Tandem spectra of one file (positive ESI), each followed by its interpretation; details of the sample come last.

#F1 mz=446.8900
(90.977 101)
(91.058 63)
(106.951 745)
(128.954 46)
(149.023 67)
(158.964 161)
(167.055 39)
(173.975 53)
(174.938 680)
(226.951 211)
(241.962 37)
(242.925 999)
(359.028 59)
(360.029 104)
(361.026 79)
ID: Likely inorganic or metal-containing ion. (p = 0.80). RT = 2.7 min

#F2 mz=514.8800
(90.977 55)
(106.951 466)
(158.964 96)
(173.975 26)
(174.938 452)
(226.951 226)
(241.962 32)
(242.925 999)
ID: Likely inorganic or metal-containing ion. (p = 0.80). RT = 2.8 min

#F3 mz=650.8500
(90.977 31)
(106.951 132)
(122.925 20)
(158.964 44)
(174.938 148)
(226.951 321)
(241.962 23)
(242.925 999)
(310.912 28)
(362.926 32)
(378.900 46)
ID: Likely inorganic or metal-containing ion. (p = 0.80). RT = 2.8 min

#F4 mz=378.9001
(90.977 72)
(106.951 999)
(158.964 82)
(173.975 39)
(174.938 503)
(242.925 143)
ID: Likely inorganic or metal-containing ion. (p = 0.80). RT = 2.8 min

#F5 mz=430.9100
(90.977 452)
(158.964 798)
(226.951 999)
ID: Likely inorganic or metal-containing ion. (p = 0.80). RT = 3.0 min

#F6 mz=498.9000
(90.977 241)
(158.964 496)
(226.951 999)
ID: Likely inorganic or metal-containing ion. (p = 0.80). RT = 3.0 min

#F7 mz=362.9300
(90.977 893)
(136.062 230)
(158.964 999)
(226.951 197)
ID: Probably not a sample metabolite as such: salt cluster ion, C2H9O10SNa6+. (p = 0.97). RT = 3.0 min

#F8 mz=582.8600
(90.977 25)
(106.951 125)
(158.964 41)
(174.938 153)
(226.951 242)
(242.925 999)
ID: Likely inorganic or metal-containing ion. (p = 0.80). RT = 3.1 min

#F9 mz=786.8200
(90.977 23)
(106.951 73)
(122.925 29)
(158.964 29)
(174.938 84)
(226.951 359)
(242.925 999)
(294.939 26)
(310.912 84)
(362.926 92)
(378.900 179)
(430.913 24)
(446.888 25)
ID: Probably not a sample metabolite as such: salt cluster ion, C11H7O18F6Na9K+. (p = 0.91). RT = 3.1 min

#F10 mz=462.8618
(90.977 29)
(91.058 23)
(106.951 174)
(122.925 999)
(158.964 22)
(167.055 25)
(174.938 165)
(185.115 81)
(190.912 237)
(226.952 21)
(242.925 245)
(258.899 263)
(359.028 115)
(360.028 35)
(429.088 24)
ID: Likely inorganic or metal-containing ion. (p = 0.80). RT = 3.1 min

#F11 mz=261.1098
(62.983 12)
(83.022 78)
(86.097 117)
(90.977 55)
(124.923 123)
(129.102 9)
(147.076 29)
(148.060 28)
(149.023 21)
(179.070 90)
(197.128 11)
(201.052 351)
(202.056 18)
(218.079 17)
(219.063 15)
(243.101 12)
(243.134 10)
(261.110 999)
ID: Small ions: 147.076 C5H11N2O3+, 86.097 C5H12N+. Commonly read as 86.097 (leucine or isoleucine immonium), though other structures fit. RT = 3.2 min

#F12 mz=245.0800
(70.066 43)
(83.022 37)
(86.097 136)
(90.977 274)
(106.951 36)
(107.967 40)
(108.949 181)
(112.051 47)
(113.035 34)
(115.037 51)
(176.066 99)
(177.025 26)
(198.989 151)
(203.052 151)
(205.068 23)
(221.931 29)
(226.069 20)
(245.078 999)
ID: Small ions: 113.035 C4H5N2O2+, 112.051 C4H6N3O+, 86.097 C5H12N+, 70.066 C4H8N+. Commonly read as 86.097 (leucine or isoleucine immonium), 70.066 (proline immonium), though other structures fit. RT = 3.2 min

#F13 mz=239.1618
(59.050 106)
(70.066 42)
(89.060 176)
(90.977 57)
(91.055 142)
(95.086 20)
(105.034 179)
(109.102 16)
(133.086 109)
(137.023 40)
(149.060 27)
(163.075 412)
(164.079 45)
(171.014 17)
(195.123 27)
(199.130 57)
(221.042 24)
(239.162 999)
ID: Small ions: 89.060 C4H9O2+, 59.050 C3H7O+. Commonly read as 89.060 (polyethylene glycol unit), though other structures fit. RT = 3.2 min

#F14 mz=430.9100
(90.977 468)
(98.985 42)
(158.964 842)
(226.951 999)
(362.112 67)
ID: Likely inorganic or metal-containing ion. (p = 0.80). RT = 3.2 min

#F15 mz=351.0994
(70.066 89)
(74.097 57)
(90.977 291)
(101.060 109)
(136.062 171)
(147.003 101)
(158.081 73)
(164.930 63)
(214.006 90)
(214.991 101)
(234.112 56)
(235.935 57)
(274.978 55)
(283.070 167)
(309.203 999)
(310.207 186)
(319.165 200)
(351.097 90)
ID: Ion formula probably C19H20KO4+. This ion alone may not settle the call. Much of the strong signal is not assigned to this ion. RT = 3.2 min

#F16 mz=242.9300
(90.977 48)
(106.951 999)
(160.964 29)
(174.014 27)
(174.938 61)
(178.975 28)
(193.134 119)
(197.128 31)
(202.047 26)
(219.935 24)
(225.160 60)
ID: Likely inorganic or metal-containing ion. (p = 0.80). RT = 3.3 min

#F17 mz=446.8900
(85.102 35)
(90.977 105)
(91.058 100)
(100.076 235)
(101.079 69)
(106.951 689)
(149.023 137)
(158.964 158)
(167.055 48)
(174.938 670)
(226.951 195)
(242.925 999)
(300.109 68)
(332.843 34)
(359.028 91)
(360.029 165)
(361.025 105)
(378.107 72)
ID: Likely inorganic or metal-containing ion. (p = 0.80). RT = 3.3 min

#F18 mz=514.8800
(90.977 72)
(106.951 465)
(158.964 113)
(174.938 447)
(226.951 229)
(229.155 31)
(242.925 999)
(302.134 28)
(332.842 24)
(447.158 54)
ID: Likely inorganic or metal-containing ion. (p = 0.80). RT = 3.3 min

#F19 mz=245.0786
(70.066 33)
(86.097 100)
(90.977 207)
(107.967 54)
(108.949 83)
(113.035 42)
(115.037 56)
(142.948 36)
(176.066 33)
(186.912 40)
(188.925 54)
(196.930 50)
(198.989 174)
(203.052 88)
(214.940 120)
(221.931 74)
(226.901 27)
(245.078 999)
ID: Small ions: 113.035 C4H5N2O2+, 86.097 C5H12N+, 70.066 C4H8N+. Commonly read as 86.097 (leucine or isoleucine immonium), 70.066 (proline immonium), though other structures fit. RT = 3.4 min

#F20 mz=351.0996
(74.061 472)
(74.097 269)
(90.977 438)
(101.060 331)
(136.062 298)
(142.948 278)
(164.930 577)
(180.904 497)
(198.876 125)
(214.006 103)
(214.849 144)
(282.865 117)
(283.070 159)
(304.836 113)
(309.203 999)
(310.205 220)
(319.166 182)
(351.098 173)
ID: Small ions: 101.060 C5H9O2+, 74.097 C4H12N+, 74.061 C3H8NO+. RT = 3.5 min

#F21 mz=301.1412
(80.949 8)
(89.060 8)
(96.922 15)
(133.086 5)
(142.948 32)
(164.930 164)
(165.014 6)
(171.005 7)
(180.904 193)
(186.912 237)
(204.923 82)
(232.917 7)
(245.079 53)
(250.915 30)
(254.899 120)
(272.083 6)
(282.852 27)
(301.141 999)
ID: Ion formula C16H22NaO4+; adduct and structure open. This ion alone may not settle the call. RT = 3.5 min

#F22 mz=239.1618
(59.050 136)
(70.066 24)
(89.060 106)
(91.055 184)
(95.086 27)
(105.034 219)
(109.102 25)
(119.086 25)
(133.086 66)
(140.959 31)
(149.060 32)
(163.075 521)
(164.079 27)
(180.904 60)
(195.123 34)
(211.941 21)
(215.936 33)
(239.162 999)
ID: Likely formula C12H24O3 ([M+Na]+, ion C12H24NaO3+). RT = 3.7 min

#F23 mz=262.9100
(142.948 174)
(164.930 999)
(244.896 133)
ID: Likely inorganic or metal-containing ion. (p = 0.80). RT = 3.8 min

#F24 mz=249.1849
(118.078 160) "C9H10+•"
(133.101 39)
(136.062 80)
(150.068 154) "C9H10O2+•"
(160.125 123) "C12H16+•"
(161.096 999) "C11H13O+ (loss of C5H12O)"
(162.099 29)
(164.930 417)
(176.120 199) "C12H16O+•"
(249.185 121) "C16H25O2+ precursor"
ID: Likely formula C16H24O2 ([M+H]+, ion C16H25O2+). (p = 0.75). RT = 3.9 min

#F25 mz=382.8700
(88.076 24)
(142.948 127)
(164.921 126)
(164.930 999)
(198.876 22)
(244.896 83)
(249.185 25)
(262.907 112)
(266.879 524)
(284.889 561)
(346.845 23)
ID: Likely inorganic or metal-containing ion. (p = 0.80). RT = 3.9 min

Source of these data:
Species: Aspergillus nidulans
Acquired on: Q Exactive
Preparation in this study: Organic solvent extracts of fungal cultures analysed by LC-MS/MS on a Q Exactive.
Sample metadata: strain: FGSC A4; extract: organic solvent extract; genotype: wild type
Dataset: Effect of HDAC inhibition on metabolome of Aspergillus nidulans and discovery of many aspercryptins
